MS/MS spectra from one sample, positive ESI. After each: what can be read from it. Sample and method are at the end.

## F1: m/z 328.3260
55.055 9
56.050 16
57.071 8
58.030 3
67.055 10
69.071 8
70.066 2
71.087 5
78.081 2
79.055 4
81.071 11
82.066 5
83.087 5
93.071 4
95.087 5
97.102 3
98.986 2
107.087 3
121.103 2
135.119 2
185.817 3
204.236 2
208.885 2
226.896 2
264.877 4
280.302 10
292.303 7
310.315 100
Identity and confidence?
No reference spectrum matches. No formula scored well. Precursor loses H2O to 310.315. Fragments with one fitting formula: 82.066 C5H8N+, 81.071 C6H9+, 69.071 C5H9+, 67.055 C5H7+, 57.071 C4H9+, 56.050 C3H6N+, 55.055 C4H7+. Elutes at 7.2 min.

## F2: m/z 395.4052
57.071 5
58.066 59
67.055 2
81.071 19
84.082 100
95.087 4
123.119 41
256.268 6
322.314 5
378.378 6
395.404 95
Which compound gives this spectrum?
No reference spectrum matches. No formula scored well. Fragments with one fitting formula: 84.082 C5H10N+, 81.071 C6H9+, 58.066 C3H8N+. Elutes at 7.2 min.

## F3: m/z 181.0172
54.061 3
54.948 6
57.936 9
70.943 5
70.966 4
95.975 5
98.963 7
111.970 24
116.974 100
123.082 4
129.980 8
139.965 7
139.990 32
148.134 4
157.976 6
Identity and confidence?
Reads as inorganic or metal-containing ion. Estimated probability 0.80. Elutes at 7.2 min.

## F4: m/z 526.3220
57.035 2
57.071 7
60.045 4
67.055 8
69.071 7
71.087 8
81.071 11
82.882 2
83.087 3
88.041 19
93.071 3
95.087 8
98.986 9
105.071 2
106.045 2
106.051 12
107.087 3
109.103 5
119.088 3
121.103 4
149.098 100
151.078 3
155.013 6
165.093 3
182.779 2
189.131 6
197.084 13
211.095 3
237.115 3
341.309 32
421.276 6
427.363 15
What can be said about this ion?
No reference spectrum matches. No formula scored well. Fragments with one fitting formula: 95.087 C7H11+, 88.041 C3H6NO2+, 81.071 C6H9+, 71.087 C5H11+, 69.071 C5H9+, 67.055 C5H7+, 57.071 C4H9+. Elutes at 7.3 min.

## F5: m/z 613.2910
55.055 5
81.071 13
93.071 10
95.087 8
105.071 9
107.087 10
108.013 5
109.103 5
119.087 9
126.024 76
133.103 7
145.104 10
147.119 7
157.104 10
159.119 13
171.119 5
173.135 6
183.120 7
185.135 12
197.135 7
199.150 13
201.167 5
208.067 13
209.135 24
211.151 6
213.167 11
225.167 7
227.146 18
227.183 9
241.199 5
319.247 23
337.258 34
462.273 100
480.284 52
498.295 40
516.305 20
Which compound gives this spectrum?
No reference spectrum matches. No formula scored well. Fragments with one fitting formula: 107.087 C8H11+, 95.087 C7H11+, 93.071 C7H9+, 81.071 C6H9+, 55.055 C4H7+. Elutes at 7.3 min.

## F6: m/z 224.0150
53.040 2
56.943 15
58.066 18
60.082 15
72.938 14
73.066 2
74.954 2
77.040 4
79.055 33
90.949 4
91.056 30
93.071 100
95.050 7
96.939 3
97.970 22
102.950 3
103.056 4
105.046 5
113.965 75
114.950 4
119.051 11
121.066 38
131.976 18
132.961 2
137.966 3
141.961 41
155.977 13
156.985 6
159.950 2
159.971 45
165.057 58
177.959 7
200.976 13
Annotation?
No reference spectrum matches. No formula scored well. Elutes at 7.3 min.

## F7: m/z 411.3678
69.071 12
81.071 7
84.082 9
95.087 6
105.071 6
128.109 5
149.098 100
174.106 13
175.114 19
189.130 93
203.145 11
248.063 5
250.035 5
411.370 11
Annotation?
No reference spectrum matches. No formula scored well. Fragments with one fitting formula: 95.087 C7H11+, 84.082 C5H10N+, 81.071 C6H9+, 69.071 C5H9+. Elutes at 7.3 min.

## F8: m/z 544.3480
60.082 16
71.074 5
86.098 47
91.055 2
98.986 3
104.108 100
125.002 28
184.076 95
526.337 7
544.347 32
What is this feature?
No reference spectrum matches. No formula scored well. Fragments with one fitting formula: 86.098 C5H12N+, 60.082 C3H10N+. Elutes at 7.4 min.

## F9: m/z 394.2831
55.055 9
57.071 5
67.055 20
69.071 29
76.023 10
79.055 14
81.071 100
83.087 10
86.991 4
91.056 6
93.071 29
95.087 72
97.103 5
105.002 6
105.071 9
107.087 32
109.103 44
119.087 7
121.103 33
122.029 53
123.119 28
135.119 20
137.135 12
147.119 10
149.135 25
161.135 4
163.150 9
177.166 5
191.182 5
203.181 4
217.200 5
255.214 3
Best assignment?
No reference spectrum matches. No formula scored well. Fragments with one fitting formula: 97.103 C7H13+, 95.087 C7H11+, 93.071 C7H9+, 83.087 C6H11+, 81.071 C6H9+, 79.055 C6H7+, 69.071 C5H9+, 67.055 C5H7+, 55.055 C4H7+. Elutes at 7.4 min.

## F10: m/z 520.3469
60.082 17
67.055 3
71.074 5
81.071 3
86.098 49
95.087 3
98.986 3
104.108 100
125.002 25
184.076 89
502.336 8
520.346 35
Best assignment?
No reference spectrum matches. No formula scored well. Fragments with one fitting formula: 86.098 C5H12N+, 60.082 C3H10N+. Elutes at 7.4 min.

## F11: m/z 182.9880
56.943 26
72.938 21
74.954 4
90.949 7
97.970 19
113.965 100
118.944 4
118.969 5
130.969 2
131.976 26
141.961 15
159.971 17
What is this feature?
Reads as inorganic or metal-containing ion. Estimated probability 0.80. Elutes at 7.4 min.

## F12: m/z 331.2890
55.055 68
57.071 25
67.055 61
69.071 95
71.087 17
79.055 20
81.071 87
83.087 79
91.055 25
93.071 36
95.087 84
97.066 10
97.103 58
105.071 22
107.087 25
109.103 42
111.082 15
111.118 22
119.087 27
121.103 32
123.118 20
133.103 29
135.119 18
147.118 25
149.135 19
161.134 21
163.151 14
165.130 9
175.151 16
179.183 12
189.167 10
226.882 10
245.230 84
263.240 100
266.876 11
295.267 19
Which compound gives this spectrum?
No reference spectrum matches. No formula scored well. Precursor loses 2 H2O to 295.267. Fragments with one fitting formula: 105.071 C8H9+, 97.103 C7H13+, 97.066 C6H9O+, 95.087 C7H11+, 93.071 C7H9+, 91.055 C7H7+, 83.087 C6H11+, 81.071 C6H9+, 79.055 C6H7+, 71.087 C5H11+, 69.071 C5H9+, 67.055 C5H7+, 57.071 C4H9+, 55.055 C4H7+. Elutes at 7.4 min.

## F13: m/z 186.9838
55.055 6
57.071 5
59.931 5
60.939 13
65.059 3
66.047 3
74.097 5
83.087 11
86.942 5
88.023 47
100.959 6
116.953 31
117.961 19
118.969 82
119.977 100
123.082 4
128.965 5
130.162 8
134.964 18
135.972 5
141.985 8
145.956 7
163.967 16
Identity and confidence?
Reads as inorganic or metal-containing ion. Estimated probability 0.80. Elutes at 7.4 min.

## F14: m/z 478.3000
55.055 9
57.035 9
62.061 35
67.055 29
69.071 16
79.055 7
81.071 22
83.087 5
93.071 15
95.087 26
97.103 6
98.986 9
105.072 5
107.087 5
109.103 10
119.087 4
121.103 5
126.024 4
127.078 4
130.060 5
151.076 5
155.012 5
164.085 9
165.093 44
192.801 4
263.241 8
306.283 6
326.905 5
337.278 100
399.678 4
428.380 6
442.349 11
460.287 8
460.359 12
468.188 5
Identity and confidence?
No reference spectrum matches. No formula scored well. Precursor loses C2H8NO4P to 337.278. Fragments with one fitting formula: 93.071 C7H9+, 81.071 C6H9+, 79.055 C6H7+, 69.071 C5H9+, 67.055 C5H7+, 62.061 C2H8NO+, 57.035 C3H5O+, 55.055 C4H7+. Elutes at 7.4 min.

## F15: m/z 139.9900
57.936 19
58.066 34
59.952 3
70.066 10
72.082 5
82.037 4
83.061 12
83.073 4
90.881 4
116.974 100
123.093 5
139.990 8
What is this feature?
Reads as inorganic or metal-containing ion. A better scan would help confirm this. Estimated probability 0.72. Elutes at 7.4 min.

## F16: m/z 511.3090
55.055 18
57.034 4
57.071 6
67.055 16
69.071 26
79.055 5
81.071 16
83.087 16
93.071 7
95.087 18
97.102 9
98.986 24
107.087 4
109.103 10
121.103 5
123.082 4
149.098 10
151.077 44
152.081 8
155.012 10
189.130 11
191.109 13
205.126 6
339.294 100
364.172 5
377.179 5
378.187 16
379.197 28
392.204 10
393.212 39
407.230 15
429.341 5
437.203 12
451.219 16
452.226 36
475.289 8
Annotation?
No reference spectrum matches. No formula scored well. Fragments with one fitting formula: 97.102 C7H13+, 95.087 C7H11+, 93.071 C7H9+, 83.087 C6H11+, 81.071 C6H9+, 69.071 C5H9+, 67.055 C5H7+, 57.071 C4H9+, 55.055 C4H7+. Elutes at 7.4 min.

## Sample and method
Species: Mus musculus
MS platform: Q Exactive
Dataset: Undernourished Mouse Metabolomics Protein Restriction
